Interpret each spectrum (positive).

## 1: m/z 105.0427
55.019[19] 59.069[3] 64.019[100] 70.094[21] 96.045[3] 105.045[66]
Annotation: Best ion formula, uncertain: C6H5N2+. Estimated probability 0.72. RT 592 s.

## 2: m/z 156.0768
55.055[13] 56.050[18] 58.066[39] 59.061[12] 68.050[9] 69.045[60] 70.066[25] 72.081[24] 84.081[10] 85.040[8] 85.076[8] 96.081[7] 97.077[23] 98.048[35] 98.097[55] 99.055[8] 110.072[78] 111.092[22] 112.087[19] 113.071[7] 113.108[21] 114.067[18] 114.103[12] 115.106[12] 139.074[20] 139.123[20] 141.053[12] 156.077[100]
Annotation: Neutral losses: C2H2O to 114.067, CO2 to 112.087, CH2O2 to 110.072. C6H10N3O2+; most likely C6H9N3O2 as [M+H]+. No structure assigned. Estimated probability 0.82. RT 591 s.
Structure candidates for C6H9N3O2 [M+H]+, most likely first: histidine, NC(Cc1c[nH]cn1)C(=O)O, p=0.43 | something else, p=0.57

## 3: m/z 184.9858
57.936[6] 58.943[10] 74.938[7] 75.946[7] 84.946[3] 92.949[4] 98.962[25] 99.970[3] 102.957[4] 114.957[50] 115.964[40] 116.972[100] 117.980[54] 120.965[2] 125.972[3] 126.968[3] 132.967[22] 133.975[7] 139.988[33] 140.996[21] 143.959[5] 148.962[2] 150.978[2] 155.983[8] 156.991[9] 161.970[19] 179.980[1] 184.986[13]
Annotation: Reads as inorganic or metal-containing ion. Estimated probability 0.80. RT 589 s.

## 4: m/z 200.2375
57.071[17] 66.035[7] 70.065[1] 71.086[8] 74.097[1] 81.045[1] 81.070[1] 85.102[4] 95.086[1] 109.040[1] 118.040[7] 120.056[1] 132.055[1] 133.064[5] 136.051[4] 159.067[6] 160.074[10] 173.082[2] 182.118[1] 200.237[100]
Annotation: Composition C13H30N+; not identified further. RT 599 s.

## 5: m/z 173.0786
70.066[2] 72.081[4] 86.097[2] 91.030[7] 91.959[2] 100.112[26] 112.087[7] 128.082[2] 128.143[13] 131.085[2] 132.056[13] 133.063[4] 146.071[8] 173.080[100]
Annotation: Fragments with one fitting formula: 128.082 C5H10N3O+, 91.030 C5H3N2+, 70.066 C4H8N+. No formula scored well. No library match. RT 586 s.

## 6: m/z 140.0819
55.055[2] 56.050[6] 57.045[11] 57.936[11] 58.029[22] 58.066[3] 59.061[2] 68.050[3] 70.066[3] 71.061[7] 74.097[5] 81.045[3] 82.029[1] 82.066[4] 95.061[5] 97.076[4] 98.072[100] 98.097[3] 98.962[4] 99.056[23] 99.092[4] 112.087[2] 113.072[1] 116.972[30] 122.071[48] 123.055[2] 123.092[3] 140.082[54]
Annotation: Neutral losses: H2O to 122.071, C2H2O to 98.072. C6H10N3O+; most likely C6H9N3O as [M+H]+. No structure assigned. Estimated probability 0.85. RT 592 s.

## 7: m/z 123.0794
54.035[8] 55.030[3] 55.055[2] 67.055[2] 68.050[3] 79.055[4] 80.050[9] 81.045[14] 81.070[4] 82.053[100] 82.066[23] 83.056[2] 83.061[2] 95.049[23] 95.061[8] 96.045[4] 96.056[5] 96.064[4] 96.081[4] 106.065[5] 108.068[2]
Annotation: Neutral losses: C2H4 to 95.049. Fragments with one fitting formula: 95.049 C6H7O+, 82.066 C5H8N+, 81.045 C4H5N2+, 80.050 C5H6N+, 54.035 C3H4N+. No formula scored well. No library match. RT 594 s.

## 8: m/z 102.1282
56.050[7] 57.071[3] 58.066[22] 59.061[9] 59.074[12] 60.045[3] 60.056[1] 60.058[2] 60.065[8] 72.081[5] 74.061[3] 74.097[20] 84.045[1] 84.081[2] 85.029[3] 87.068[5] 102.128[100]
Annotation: Neutral losses: C2H4 to 74.097, C2H7N to 57.071. Tentatively Triethylamine, CCN(CC)CC (C6H15N, [M+H]+). Class: Organonitrogen compounds. Estimated probability 0.58. RT 592 s.
Structure candidates for C6H15N [M+H]+, most likely first: Triethylamine, CCN(CC)CC, p=0.58 | N,N-dimethylbutylamine, CCCCN(C)C, p=0.04 | hexylamine, CCCCCCN, p=0.03 | something else, p=0.35

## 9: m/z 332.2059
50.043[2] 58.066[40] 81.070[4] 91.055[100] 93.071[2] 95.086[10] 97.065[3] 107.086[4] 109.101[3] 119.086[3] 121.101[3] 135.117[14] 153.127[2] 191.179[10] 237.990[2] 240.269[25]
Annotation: Tentative formulas, best first: C16H30NO6+ (score 0.55, explains 80%). Under C16H30NO6+: fragments: 135.117 C10H15+, 95.086 C7H11+, 91.055 C7H7+, 58.066 C3H8N+. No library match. RT 596 s.

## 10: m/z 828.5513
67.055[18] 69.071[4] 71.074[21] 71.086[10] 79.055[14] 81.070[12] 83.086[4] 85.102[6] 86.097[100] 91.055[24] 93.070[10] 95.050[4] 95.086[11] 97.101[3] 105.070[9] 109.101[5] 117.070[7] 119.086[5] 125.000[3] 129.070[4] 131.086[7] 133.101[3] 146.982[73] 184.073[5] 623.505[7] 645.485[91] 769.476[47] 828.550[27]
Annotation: Peaks explained: 146.982 C2H5NaO4P+, 86.097 C5H12N+. C46H80NNaO8P+; most likely C46H80NO8P as [M+Na]+. No structure assigned. Class: Glycerophospholipids. Estimated probability 0.82. RT 590 s.

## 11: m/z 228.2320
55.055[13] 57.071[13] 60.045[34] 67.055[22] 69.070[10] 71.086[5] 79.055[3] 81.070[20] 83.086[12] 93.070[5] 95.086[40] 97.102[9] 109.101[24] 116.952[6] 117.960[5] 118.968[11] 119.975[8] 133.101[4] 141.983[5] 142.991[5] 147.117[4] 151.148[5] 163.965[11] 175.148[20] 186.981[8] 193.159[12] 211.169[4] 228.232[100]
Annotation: C14H30NO+; most likely C14H29NO as [M+H]+. No structure assigned. Estimated probability 0.86. RT 596 s.
Structure candidates for C14H29NO [M+H]+, most likely first: Tetradecanamide, CCCCCCCCCCCCCC(N)=O, p=0.15 | N-dodecylacetamide, CCCCCCCCCCCCNC(C)=O, p=0.07 | something else, p=0.78

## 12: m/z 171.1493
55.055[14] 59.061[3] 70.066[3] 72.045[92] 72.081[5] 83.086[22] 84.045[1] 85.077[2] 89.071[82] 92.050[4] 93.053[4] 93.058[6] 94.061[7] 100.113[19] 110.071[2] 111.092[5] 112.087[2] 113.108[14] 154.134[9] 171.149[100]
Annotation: C9H19N2O+; most likely C9H18N2O as [M+H]+. No structure assigned. Estimated probability 0.88. RT 588 s.
Structure candidates for C9H18N2O [M+H]+, most likely first: 3-Cyclohexyl-1,1-dimethylurea, CN(C)C(=O)NC1CCCCC1, p=0.27 | something else, p=0.73

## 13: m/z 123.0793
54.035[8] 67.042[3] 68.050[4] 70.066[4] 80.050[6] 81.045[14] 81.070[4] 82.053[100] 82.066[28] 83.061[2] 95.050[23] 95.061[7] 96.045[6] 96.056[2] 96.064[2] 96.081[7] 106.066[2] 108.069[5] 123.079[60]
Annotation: Fragments with one fitting formula: 95.061 C5H7N2+, 95.050 C6H7O+, 82.066 C5H8N+, 81.045 C4H5N2+, 54.035 C3H4N+. No formula scored well. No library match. RT 583 s.

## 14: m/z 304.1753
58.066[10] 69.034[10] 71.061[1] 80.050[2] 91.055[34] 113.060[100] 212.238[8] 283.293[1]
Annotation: Likely C=C(C)C(=O)OCCOCCOCCOC(=O)C(=C)C (C14H22O6, [M+NH4]+). Class: Carboxylic acids and derivatives. Estimated probability 0.75. RT 594 s.
Structure candidates for C14H22O6 [M+NH4]+, most likely first: C=C(C)C(=O)OCCOCCOCCOC(=O)C(=C)C, p=0.75 | something else, p=0.25

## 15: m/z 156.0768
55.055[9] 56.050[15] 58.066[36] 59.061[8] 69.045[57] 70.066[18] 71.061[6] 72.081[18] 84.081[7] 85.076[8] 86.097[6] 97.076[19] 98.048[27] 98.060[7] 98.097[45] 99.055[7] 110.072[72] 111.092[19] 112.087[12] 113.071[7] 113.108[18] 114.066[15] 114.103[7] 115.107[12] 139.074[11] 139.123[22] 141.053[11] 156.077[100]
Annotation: Neutral losses: C2H2O to 114.066, HNCO to 113.071, CO2 to 112.087, CH2O2 to 110.072. C6H10N3O2+; most likely C6H9N3O2 as [M+H]+. No structure assigned. Estimated probability 0.82. RT 591 s.
Structure candidates for C6H9N3O2 [M+H]+, most likely first: histidine, NC(Cc1c[nH]cn1)C(=O)O, p=0.43 | something else, p=0.57

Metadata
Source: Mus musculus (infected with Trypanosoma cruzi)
Instrument: Q Exactive
Preparation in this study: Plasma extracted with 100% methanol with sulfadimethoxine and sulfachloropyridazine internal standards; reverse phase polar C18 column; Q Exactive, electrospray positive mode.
Method: polar C18, positive mode, Q Exactive
Health: acute Chagas disease
Material: blood plasma
Latitude and longitude as deposited: 35.19 N, 97.44 W
Treatment: vehicle
Extract: methanol (100%)
Dataset: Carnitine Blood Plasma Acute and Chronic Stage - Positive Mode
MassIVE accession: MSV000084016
